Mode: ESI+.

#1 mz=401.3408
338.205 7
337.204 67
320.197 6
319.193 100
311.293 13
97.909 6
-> Ion formula C27H45O2+; adduct and structure open. A better scan would help confirm this. Much of the strong signal is not assigned to this ion. RT = 7.9 min

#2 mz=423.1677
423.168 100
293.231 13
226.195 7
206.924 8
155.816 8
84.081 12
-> Tentative composition C22H28KN2O4+. Another ion of the same compound would help confirm this. RT = 3.5 min

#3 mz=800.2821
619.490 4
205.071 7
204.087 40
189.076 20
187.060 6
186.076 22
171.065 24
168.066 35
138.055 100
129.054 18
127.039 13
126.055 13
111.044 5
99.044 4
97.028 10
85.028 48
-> By mass alone: 171.065 C8H11O4+, 168.066 C8H10NO3+, 138.055 C7H8NO2+, 129.054 C6H9O3+, 127.039 C6H7O3+, 126.055 C6H8NO2+, 111.044 C6H7O2+, 97.028 C5H5O2+, 85.028 C4H5O2+. RT = 2.8 min

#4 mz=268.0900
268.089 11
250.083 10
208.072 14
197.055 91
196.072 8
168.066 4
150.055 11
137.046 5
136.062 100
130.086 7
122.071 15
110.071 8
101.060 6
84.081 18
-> By mass alone: 137.046 C5H5N4O+, 136.062 C5H6N5+, 130.086 C6H12NO2+, 122.071 C6H8N3+, 110.071 C5H8N3+, 101.060 C5H9O2+, 84.081 C5H10N+. RT = 0.4 min

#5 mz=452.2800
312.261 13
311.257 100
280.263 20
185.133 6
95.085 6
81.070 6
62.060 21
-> By mass alone: 95.085 C7H11+, 81.070 C6H9+, 62.060 C2H8NO+. Tentative formulas, best first: C28H38NO4+ (75% of fragment height). RT = 6.1 min

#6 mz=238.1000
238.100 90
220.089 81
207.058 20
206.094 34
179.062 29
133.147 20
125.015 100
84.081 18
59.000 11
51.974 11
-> [M+H]+ of C13H16ClNO, probably Ketamine, CNC1(c2ccccc2Cl)CCCCC1=O. Class: Benzene and substituted derivatives. RT = 2.6 min.
Possible structures for C13H16ClNO [M+H]+ (probability): Ketamine, CNC1(c2ccccc2Cl)CCCCC1=O: 85%; something else: 15%
Annotated peaks: 84.081 C5H10N+; 125.015 C7H6Cl+ chlorobenzyl; 179.062 C11H12Cl+ (loss of C2H5NO); 207.058 C12H12ClO+ (loss of CH5N); 220.089 C13H15ClN+ (loss of H2O); 238.100 C13H17ClNO+ (precursor)

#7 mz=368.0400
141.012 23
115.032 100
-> No confident match or formula. RT = 4.6 min

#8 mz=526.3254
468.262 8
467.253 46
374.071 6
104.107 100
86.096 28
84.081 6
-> Precursor loses C3H9N to 467.253. By mass alone: 104.107 C5H14NO+, 86.096 C5H12N+, 84.081 C5H10N+. RT = 6.2 min

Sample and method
Organism: Mus musculus
Instrument: Q Exactive
Treatment: MV
Time: surgery
Strain: C57BL/6N
Method: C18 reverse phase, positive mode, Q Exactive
Latitude and longitude as deposited: 42.06 N, 87.67 W
Extract: methanol-water (1:1)
Material: stool
Sleep: sleep deprivation
Data set: ONR Primary - Stool
Tags: sleep, GNPS, ONR, Stool, Metabolomics
MassIVE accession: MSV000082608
